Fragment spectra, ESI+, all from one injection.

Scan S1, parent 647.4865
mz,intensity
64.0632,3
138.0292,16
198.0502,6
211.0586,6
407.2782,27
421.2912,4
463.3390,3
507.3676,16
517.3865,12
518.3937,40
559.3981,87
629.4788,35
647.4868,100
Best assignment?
Likely formula C37H68O7 ([M+Na]+, ion C37H68NaO7+). This scan alone may not settle the call. Retention time: 448 s.
Assigned peaks: 647.4868 C37H68NaO7+ (precursor); 629.4788 C37H66NaO6+; 559.3981 C32H56NaO6+; 517.3865 C30H54NaO5+; 463.3390 C26H48NaO5+; 421.2912 C23H42NaO5+; 211.0586 C8H12NaO5+
Chance of each structure for C37H68O7 [M+Na]+: Squamoxinone, CCCCCCCCCCCCC(O)C1CCC(C(O)CCCCCC(O)CCCCCCC2CC(CC(C)=O)C(=O)O2)O1: 0.09; Dihydrobullatacin, CCCCCCCCCCC(O)C1CCC(C2CCC(C(O)CCCCCCCCCCC(O)CC3CC(C)OC3=O)O2)O1: 0.05; CCCCCCCCCCCCCCC(O)C1CCC(C(O)CCCCC(O)CCCCCC2CC(CC(C)=O)C(=O)O2)O1: 0.05; CCCCCCCCCCC(O)C1CCC(C2CCC(C(O)CCCCCCCCCCC3CC(CC(C)O)C(=O)O3)O2)O1: 0.04; something else: 0.77

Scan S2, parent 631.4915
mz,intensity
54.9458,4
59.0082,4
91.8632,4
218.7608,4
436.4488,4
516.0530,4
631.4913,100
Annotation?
The ion is C37H68NaO6+. Another ion of the same compound would help confirm this. Retention time: 453 s.

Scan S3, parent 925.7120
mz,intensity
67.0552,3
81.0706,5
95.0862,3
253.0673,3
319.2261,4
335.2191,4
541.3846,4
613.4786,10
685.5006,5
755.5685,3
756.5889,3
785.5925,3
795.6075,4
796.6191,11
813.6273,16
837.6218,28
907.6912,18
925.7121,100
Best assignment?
Low-mass fragments fit 95.0862 C7H11+, 81.0706 C6H9+, 67.0552 C5H7+. Retention time: 454 s.

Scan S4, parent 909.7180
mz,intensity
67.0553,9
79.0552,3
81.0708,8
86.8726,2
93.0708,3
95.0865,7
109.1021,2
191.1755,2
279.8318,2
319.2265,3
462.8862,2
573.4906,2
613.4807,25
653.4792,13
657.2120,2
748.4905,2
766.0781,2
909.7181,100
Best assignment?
Ion formula probably C55H98NaO8+. Retention time: 469 s.
Assigned peaks: 909.7181 C55H98NaO8+ (precursor); 653.4792 C39H66NaO6+; 109.1021 C8H13+; 95.0865 C7H11+; 93.0708 C7H9+; 81.0708 C6H9+; 79.0552 C6H7+; 67.0553 C5H7+

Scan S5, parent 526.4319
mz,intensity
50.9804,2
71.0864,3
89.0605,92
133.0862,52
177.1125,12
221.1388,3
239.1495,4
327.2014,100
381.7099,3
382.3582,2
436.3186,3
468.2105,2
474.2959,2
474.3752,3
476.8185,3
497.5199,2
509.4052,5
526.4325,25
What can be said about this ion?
Likely formula C27H56O8 ([M+NH4]+, ion C27H60NO8+). Likely class: Organooxygen compounds. Retention time: 475 s.
Assigned peaks: 526.4325 C27H60NO8+ (precursor); 509.4052 C27H57O8+; 327.2014 C14H31O8+

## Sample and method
Organism: Alocasia macrorrhizos
Mass spectrometer: Q Exactive
Preparation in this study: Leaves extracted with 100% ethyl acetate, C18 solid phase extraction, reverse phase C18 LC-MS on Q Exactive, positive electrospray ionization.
Material: leaves
Method: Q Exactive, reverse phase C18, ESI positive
Extract: ethyl acetate (100%)
Dataset: sdiv ecometabolomics toydataset
